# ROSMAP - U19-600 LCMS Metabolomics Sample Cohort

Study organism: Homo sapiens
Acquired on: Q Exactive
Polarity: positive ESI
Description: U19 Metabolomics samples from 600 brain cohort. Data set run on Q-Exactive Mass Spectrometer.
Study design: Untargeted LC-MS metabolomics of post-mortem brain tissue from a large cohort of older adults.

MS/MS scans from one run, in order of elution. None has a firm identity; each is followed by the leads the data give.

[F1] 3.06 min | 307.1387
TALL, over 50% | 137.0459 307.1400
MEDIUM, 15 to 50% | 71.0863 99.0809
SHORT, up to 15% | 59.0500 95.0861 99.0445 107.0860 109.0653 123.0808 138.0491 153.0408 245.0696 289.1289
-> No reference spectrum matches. No formula scored well. By mass alone: 137.0459 C5H5N4O+, 99.0809 C6H11O+.

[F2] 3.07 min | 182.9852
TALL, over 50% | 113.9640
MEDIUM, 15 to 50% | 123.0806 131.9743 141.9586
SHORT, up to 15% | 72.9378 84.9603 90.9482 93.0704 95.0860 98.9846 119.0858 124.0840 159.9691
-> Likely inorganic or metal-containing ion.

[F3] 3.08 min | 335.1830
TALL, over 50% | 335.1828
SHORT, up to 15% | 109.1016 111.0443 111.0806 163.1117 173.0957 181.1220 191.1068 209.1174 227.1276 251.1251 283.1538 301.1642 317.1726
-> Ion C17H28NaO5+, likely [M+Na]+ of C17H28O5; structure open. This scan alone may not settle the call.
Possible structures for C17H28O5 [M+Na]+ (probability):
  Arteether, CCOC1OC2OC3(C)CCC4C(C)CCC(C1C)C24OO3 0.24
  none of these 0.76
Annotated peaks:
  109.1016: C8H13+
  111.0443: C6H7O2+
  111.0806: C7H11O+
  163.1117: C11H15O+ (C6H13NaO4 lost)
  173.0957: C12H13O+ (C5H15NaO4 lost)
  181.1220: C11H17O2+ (C6H11NaO3 lost)
  191.1068: C12H15O2+ (C5H13NaO3 lost)
  209.1174: C12H17O3+ (C5H11NaO2 lost)
  227.1276: C12H19O4+ (C5H9NaO lost)
  317.1726: C17H26NaO4+ (H2O lost)
  335.1828: C17H28NaO5+ precursor

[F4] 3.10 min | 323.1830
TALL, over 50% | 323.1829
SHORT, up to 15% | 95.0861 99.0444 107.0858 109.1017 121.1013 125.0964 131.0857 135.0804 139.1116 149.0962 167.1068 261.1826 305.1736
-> Tentative composition C16H28NaO5+. Another ion of the same compound would help confirm this.
Annotated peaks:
  95.0861: C7H11+
  99.0444: C5H7O2+
  107.0858: C8H11+
  109.1017: C8H13+
  121.1013: C9H13+
  125.0964: C8H13O+ (C8H15NaO4 lost)
  131.0857: C10H11+ (C6H17NaO5 lost)
  135.0804: C9H11O+ (C7H17NaO4 lost)
  139.1116: C9H15O+ (C7H13NaO4 lost)
  149.0962: C10H13O+ (C6H15NaO4 lost)
  167.1068: C10H15O2+ (C6H13NaO3 lost)
  261.1826: C15H26NaO2+ (CH2O3 lost)
  305.1736: C16H26NaO4+ (H2O lost)
  323.1829: C16H28NaO5+ precursor

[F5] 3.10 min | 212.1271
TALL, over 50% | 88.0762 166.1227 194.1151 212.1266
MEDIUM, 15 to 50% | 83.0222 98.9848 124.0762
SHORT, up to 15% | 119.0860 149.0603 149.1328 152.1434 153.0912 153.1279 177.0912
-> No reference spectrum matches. No formula scored well. Losses from the precursor: CH2O2 to 166.1227. By mass alone: 153.1279 C10H17O+, 152.1434 C10H18N+, 149.1328 C11H17+, 124.0762 C7H10NO+, 119.0860 C9H11+, 88.0762 C4H10NO+.

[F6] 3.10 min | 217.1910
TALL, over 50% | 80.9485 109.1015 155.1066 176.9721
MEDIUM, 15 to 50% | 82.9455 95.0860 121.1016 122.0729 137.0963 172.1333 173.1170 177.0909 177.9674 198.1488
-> Tentative composition C11H25N2O2+. Another ion of the same compound would help confirm this. Some main peaks are unassigned, so the spectrum may be mixed.

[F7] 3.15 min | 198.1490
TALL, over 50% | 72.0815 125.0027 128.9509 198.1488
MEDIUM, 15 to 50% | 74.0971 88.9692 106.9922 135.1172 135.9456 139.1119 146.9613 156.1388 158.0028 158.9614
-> Tentative composition C11H20NO2+. This scan alone may not settle the call.
Annotated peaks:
  72.0815: C4H10N+ (C7H10O2 lost)
  74.0971: C4H12N+ (C7H8O2 lost)
  135.1172: C10H15+ (CH5NO2 lost)
  139.1119: C9H15O+ (C2H5NO lost)
  156.1388: C9H18NO+ (C2H2O lost)
  198.1488: C11H20NO2+ precursor

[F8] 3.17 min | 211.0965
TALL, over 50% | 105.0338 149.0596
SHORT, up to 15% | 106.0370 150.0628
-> [M+H]+ of C11H14O4, probably 2-(2-Hydroxyethoxy)ethyl benzoate, O=C(OCCOCCO)c1ccccc1. Class: Benzene and substituted derivatives.
Possible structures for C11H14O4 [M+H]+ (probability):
  2-(2-Hydroxyethoxy)ethyl benzoate, O=C(OCCOCCO)c1ccccc1 0.76
  none of these 0.24
Annotated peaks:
  105.0338: C7H5O+ benzoyl
  149.0596: C9H9O2+ (piece *CCOC(=O)c1ccccc1)

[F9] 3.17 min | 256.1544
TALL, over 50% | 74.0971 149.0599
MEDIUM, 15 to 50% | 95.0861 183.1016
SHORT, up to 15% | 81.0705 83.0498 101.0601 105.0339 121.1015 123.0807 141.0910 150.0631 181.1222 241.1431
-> Tentative composition C13H22NO4+. Class: Benzene and substituted derivatives.
Annotated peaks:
  81.0705: C6H9+ (C7H13NO4 lost)
  83.0498: C5H7O+ (C8H15NO3 lost)
  95.0861: C7H11+ (C6H11NO4 lost)
  101.0601: C5H9O2+ (C8H13NO2 lost)
  105.0339: C7H5O+ (C6H17NO3 lost)
  121.1015: C9H13+ (C4H9NO4 lost)
  123.0807: C8H11O+ (C5H11NO3 lost)
  141.0910: C8H13O2+ (C5H9NO2 lost)
  181.1222: C11H17O2+ (C2H5NO2 lost)
  183.1016: C10H15O3+ (C3H7NO lost)

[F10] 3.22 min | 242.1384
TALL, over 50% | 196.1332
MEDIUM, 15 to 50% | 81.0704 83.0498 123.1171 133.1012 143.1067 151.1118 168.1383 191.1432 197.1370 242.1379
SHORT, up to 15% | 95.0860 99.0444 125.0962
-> Ion C12H20NO4+, likely [M+H]+ of C12H19NO4; structure open.
Possible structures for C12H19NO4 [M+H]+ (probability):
  CCC(C)(C)C(=O)C(=O)N1CCCC1C(=O)O 0.07
  CCCCCCC(=O)N1C(=O)CCC1C(=O)O (in silico) 0.04
  none of these 0.89
Annotated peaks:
  81.0704: C6H9+ (C6H11NO4 lost)
  83.0498: C5H7O+ (C7H13NO3 lost)
  95.0860: C7H11+ (C5H9NO4 lost)
  99.0444: C5H7O2+ (C7H13NO2 lost)
  123.1171: C9H15+ (C3H5NO4 lost)
  125.0962: C8H13O+ (C4H7NO3 lost)
  133.1012: C10H13+ (C2H7NO4 lost)
  143.1067: C8H15O2+ (C4H5NO2 lost)
  151.1118: C10H15O+ (C2H5NO3 lost)
  168.1383: C10H18NO+ (C2H2O3 lost)
  196.1332: C11H18NO2+ (CH2O2 lost)
  242.1379: C12H20NO4+ precursor

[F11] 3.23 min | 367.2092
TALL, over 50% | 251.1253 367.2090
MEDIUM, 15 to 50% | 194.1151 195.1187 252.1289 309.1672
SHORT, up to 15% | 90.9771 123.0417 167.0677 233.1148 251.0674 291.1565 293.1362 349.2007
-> Ion C18H32NaO6+, likely [M+Na]+ of C18H32O6; structure open.
Annotated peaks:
  123.0417: C5H8NaO2+
  233.1148: C12H18NaO3+ (C6H14O3 lost)
  251.1253: C12H20NaO4+ (C6H12O2 lost)
  293.1362: C14H22NaO5+ (C4H10O lost)
  349.2007: C18H30NaO5+ (H2O lost)
  367.2090: C18H32NaO6+ precursor

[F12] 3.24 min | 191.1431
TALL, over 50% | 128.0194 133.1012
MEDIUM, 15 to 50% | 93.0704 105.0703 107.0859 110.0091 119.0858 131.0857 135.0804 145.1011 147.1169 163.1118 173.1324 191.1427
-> Ion formula C13H19O+; adduct and structure open.
Annotated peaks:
  93.0704: C7H9+ (C6H10O lost)
  105.0703: C8H9+ (C5H10O lost)
  107.0859: C8H11+ (C5H8O lost)
  119.0858: C9H11+ (C4H8O lost)
  131.0857: C10H11+ (C3H8O lost)
  133.1012: C10H13+ (C3H6O lost)
  135.0804: C9H11O+ (C4H8 lost)
  145.1011: C11H13+ (C2H6O lost)
  147.1169: C11H15+ (C2H4O lost)
  163.1118: C11H15O+ (C2H4 lost)
  173.1324: C13H17+ (H2O lost)
  191.1427: C13H19O+ precursor

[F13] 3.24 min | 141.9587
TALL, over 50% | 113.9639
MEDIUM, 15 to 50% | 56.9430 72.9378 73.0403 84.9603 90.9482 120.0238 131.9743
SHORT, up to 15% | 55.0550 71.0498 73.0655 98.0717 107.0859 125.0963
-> Probably not a sample metabolite as such: iron adduct ion, FeC3H4NO2+.

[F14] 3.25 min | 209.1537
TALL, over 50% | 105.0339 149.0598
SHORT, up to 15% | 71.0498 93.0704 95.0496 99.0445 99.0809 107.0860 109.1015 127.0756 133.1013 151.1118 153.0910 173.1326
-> Ion C13H21O2+, likely [M+H]+ of C13H20O2; structure open. Some main peaks are unassigned, so the spectrum may be mixed.

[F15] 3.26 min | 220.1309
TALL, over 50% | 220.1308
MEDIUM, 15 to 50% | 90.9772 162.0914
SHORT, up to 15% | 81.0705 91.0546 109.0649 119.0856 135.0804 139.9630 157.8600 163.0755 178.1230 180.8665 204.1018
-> Likely inorganic or metal-containing ion. This scan alone may not settle the call.

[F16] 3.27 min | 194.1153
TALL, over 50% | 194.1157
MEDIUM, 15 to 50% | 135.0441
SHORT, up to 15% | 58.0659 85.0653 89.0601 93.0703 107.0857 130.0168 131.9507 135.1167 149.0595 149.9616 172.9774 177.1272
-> Likely inorganic or metal-containing ion. This scan alone may not settle the call.

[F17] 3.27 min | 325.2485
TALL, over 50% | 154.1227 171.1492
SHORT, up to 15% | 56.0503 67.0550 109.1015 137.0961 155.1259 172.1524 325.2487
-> Ion C18H33N2O3+, likely [M+H]+ of C18H32N2O3; structure open.
Annotated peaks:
  109.1015: C8H13+
  154.1227: C9H16NO+ (C9H17NO2 lost)
  171.1492: C9H19N2O+ (C9H14O2 lost)
  325.2487: C18H33N2O3+ precursor

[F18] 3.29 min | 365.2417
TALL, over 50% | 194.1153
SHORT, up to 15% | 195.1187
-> Tentative composition C18H34N2NaO4+.
Annotated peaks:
  194.1153: C9H17NNaO2+ (C9H17NO2 lost)

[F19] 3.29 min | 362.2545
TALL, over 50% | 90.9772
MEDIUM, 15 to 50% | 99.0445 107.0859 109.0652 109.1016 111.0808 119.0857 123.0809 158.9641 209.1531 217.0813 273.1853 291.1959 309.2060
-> Ion C18H36NO6+, likely [M+NH4]+ of C18H32O6; structure open. This scan alone may not settle the call.
Possible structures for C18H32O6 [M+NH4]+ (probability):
  delta14-10-PhytoF, CCC(O)C=CC1OC(C(O)CCCCCCCC(=O)O)CC1O 0.04
  delta14-9-PhytoF, CCC(O)C=CC(O)C1CC(O)C(CCCCCCCC(=O)O)O1 0.04
  FA 18:2+4O, CCC(O)C1CC(O)C(C=CC(O)CCCCCCCC(=O)O)O1 0.03
  none of these 0.89
Annotated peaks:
  99.0445: C5H7O2+
  107.0859: C8H11+
  109.0652: C7H9O+
  109.1016: C8H13+
  111.0808: C7H11O+
  119.0857: C9H11+
  123.0809: C8H11O+
  273.1853: C18H25O2+ (H11NO4 lost)
  291.1959: C18H27O3+ (H9NO3 lost)

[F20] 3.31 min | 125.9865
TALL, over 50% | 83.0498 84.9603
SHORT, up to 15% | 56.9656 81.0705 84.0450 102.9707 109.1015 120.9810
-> Likely inorganic or metal-containing ion. This scan alone may not settle the call.

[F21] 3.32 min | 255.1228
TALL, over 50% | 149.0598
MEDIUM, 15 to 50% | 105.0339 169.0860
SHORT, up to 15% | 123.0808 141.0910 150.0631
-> [M+H]+ of C13H18O5; best candidate, uncertain: 2-[2-(2-hydroxyethoxy)ethoxy]ethyl benzoate, O=C(OCCOCCOCCO)c1ccccc1.
Possible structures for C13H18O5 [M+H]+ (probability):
  2-[2-(2-hydroxyethoxy)ethoxy]ethyl benzoate, O=C(OCCOCCOCCO)c1ccccc1 0.62
  none of these 0.38
Annotated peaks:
  105.0339: C7H5O+ (C6H14O4 lost)
  141.0910: C8H13O2+ (C5H6O3 lost)
  149.0598: C9H9O2+ (C4H10O3 lost)
  169.0860: C9H13O3+ (C4H6O2 lost)

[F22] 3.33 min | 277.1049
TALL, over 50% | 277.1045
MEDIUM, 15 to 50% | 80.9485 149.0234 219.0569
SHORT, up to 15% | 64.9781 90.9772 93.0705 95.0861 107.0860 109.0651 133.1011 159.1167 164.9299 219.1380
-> Ion formula C13H18NaO5+; adduct and structure open. Another ion of the same compound would help confirm this.

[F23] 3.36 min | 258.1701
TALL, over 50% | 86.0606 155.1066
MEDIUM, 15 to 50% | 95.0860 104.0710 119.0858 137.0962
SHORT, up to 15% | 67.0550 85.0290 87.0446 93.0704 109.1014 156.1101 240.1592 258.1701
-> Ion C13H24NO4+, likely [M+H]+ of C13H23NO4; structure open.
Annotated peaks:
  67.0550: C5H7+ (C8H17NO4 lost)
  85.0290: C4H5O2+ (C9H19NO2 lost)
  86.0606: C4H8NO+ (C9H16O3 lost)
  87.0446: C4H7O2+ (C9H17NO2 lost)
  93.0704: C7H9+ (C6H15NO4 lost)
  95.0860: C7H11+ (C6H13NO4 lost)
  104.0710: C4H10NO2+ (C9H14O2 lost)
  109.1014: C8H13+ (C5H11NO4 lost)
  119.0858: C9H11+ (C4H13NO4 lost)
  137.0962: C9H13O+ (C4H11NO3 lost)
  155.1066: C9H15O2+ (C4H9NO2 lost)
  258.1701: C13H24NO4+ precursor

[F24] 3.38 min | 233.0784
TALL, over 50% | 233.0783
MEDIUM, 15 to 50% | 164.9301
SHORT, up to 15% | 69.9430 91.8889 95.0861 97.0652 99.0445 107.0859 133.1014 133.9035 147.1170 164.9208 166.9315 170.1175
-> Ion formula C11H14NaO4+; adduct and structure open. This scan alone may not settle the call.

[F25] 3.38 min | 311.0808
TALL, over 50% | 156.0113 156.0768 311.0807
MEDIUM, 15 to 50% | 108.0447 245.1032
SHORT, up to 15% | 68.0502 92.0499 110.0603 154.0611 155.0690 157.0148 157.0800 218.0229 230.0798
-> [M+H]+ of C12H14N4O4S, probably Sulfadimethoxine, COc1cc(NS(=O)(=O)c2ccc(N)cc2)nc(OC)n1.
Possible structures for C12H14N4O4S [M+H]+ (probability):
  Sulfadimethoxine, COc1cc(NS(=O)(=O)c2ccc(N)cc2)nc(OC)n1 0.79
  sulphamoprine, COc1cc(OC)nc(NS(=O)(=O)c2ccc(N)cc2)n1 0.09
  Sulfadoxine, COc1ncnc(NS(=O)(=O)c2ccc(N)cc2)c1OC 0.05
  none of these 0.07
Annotated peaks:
  68.0502: C4H6N+
  92.0499: C6H6N+ (piece *c1ccc(N)cc1)
  108.0447: C6H6NO+
  154.0611: C6H8N3O2+ (piece *Nc1cc(OC)nc(OC)n1)
  156.0113: C6H6NO2S+ (piece *S(=O)(=O)c1ccc(N)cc1)
  156.0768: C6H10N3O2+ (piece *Nc1cc(OC)nc(OC)n1)
  218.0229: C6H8N3O4S+ (piece *S(=O)(=O)Nc1cc(OC)nc(OC)n1)
  245.1032: C12H13N4O2+ (H2O2S lost)
  311.0807: C12H15N4O4S+ precursor

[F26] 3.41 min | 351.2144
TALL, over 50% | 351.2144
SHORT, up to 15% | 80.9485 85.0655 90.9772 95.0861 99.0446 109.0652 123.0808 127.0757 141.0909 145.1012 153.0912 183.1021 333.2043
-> Tentative composition C18H32NaO5+. Another ion of the same compound would help confirm this.
Annotated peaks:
  85.0655: C5H9O+
  95.0861: C7H11+
  99.0446: C5H7O2+
  109.0652: C7H9O+
  123.0808: C8H11O+
  127.0757: C7H11O2+
  141.0909: C8H13O2+
  145.1012: C11H13+
  153.0912: C9H13O2+ (C9H19NaO3 lost)
  183.1021: C10H15O3+ (C8H17NaO2 lost)
  333.2043: C18H30NaO4+ (H2O lost)
  351.2144: C18H32NaO5+ precursor

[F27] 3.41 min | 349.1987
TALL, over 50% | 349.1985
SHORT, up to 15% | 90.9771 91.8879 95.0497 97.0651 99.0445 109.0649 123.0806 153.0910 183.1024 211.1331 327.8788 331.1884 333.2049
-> Tentative composition C18H30NaO5+.
Annotated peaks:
  95.0497: C6H7O+
  97.0651: C6H9O+
  99.0445: C5H7O2+
  109.0649: C7H9O+
  123.0806: C8H11O+
  153.0910: C9H13O2+ (C9H17NaO3 lost)
  183.1024: C10H15O3+ (C8H15NaO2 lost)
  211.1331: C12H19O3+ (C6H11NaO2 lost)
  331.1884: C18H28NaO4+ (H2O lost)
  349.1985: C18H30NaO5+ precursor

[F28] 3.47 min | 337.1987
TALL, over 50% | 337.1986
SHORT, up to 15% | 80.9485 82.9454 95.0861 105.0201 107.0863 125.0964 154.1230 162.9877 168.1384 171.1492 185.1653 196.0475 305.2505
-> Tentative composition C17H30NaO5+. Another ion of the same compound would help confirm this.

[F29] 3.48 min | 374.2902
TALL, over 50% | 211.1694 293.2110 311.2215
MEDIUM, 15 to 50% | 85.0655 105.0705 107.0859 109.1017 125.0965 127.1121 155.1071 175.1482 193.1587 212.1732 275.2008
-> Tentative composition C20H40NO5+. This scan alone may not settle the call.
Annotated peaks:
  85.0655: C5H9O+
  105.0705: C8H9+
  107.0859: C8H11+
  109.1017: C8H13+
  125.0965: C8H13O+
  127.1121: C8H15O+
  155.1071: C9H15O2+
  175.1482: C13H19+ (C7H21NO5 lost)
  193.1587: C13H21O+ (C7H19NO4 lost)
  211.1694: C13H23O2+ (C7H17NO3 lost)
  275.2008: C18H27O2+ (C2H13NO3 lost)
